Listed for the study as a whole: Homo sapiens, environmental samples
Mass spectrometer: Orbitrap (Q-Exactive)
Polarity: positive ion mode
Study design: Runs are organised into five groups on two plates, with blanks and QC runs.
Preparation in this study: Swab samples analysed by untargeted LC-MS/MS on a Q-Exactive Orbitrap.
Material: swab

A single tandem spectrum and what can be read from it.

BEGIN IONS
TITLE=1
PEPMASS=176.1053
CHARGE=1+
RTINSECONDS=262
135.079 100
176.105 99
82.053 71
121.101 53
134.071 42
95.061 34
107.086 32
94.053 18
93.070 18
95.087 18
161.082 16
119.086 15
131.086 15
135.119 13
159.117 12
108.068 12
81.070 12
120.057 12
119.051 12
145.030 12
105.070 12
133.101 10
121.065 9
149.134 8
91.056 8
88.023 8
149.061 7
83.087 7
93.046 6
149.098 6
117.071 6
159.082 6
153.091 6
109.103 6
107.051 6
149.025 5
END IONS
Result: Ion formula probably C9H15NNaO+. Another ion of the same compound would help confirm this.
